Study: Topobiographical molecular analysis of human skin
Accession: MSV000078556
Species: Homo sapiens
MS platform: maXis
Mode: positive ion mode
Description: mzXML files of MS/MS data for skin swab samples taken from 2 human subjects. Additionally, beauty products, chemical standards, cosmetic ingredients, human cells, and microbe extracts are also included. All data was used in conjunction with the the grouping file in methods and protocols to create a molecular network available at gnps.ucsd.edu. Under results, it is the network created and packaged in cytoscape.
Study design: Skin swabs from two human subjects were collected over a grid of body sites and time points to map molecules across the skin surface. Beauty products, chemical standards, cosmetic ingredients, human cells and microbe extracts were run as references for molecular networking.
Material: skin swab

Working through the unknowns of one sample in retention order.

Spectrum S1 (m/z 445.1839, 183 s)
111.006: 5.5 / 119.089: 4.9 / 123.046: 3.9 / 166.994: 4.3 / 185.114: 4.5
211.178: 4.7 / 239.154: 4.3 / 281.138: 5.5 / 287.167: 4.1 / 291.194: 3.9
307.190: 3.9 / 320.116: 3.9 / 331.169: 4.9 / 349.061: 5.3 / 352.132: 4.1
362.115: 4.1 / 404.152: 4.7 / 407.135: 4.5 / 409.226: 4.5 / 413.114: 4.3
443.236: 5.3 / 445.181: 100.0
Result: Tentative composition C22H30NaO8+. Another ion of the same compound would help confirm this.

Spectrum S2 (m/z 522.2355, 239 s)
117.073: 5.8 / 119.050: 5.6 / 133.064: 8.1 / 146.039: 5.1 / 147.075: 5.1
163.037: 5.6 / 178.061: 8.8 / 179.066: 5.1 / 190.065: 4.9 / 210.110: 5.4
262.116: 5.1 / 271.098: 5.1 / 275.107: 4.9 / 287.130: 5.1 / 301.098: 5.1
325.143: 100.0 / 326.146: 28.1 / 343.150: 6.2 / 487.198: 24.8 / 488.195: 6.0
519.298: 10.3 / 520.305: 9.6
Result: Tentative composition C26H36NO10+.
Peak assignments: 119.050: C8H7O+; 133.064: C9H9O+; 163.037: C9H7O3+; 190.065: C14H8N+; 210.110: C11H16NO3+; 275.107: C19H15O2+; 287.130: C10H23O9+; 325.143: C20H21O4+; 343.150: C20H23O5+; 487.198: C26H31O9+

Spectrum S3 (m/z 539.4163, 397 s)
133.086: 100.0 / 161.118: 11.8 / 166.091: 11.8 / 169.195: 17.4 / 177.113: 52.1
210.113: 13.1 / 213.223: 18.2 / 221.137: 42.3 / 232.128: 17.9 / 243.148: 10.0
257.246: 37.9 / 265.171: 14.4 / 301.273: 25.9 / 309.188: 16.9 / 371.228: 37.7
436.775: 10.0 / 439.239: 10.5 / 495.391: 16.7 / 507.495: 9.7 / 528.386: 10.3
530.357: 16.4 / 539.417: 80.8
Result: Ion C28H59O9+, likely [M+H]+ of C28H58O9; structure open.
Peak assignments: 133.086: C6H13O3+; 161.118: C8H17O3+; 169.195: C12H25+; 177.113: C8H17O4+; 221.137: C10H21O5+; 257.246: C16H33O2+; 301.273: C18H37O3+; 309.188: C14H29O7+; 371.228: C16H35O9+; 495.391: C26H55O8+; 539.417: C28H59O9+ (precursor)
Ranked candidates for C28H58O9 [M+H]+: Octaethylene glycol monododecyl ether, CCCCCCCCCCCCOCCOCCOCCOCCOCCOCCOCCOCCO, p=49%; CCCCCCCCCCCCC(O)COCCOCCOCCOCCOCCOCCOCCO, p=6%; something else, p=45%

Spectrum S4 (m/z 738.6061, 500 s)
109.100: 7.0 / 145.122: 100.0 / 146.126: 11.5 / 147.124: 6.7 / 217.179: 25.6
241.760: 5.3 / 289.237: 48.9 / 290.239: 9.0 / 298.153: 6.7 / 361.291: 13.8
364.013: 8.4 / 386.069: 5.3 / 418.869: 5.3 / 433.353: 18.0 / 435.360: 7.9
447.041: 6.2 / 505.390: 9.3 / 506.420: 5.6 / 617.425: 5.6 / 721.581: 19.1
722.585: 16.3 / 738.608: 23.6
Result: Tentative composition C40H84NO10+.
Peak assignments: 109.100: C8H13+; 145.122: C8H17O2+; 217.179: C12H25O3+; 289.237: C16H33O4+; 361.291: C20H41O5+; 433.353: C24H49O6+; 721.581: C40H81O10+; 738.608: C40H84NO10+ (precursor)
Ranked candidates for C40H80O10 [M+NH4]+: 1,6,11,16,21,26,31,36,41,46-decaoxacyclopentacontane, C1CCOCCCCOCCCCOCCCCOCCCCOCCCCOCCCCOCCCCOCCCCOCCCCOC1, p=48%; something else, p=52%

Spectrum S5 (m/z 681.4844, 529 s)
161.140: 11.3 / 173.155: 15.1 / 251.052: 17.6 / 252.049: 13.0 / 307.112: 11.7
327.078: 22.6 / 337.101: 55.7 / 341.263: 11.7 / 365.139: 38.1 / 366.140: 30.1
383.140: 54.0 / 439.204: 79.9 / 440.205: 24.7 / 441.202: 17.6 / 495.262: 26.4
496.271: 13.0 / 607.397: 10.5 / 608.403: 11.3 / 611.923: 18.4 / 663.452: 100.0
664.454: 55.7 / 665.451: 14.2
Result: [M+NH4]+ of C42H63O4P; best candidate, uncertain: Tris(2,4-di-tert-butylphenyl)phosphate, CC(C)(C)c1ccc(OP(=O)(Oc2ccc(C(C)(C)C)cc2C(C)(C)C)Oc2ccc(C(C)(C)C)cc2C(C)(C)C)c(C(C)(C)C)c1. The selected precursor is its M+1 isotope peak.
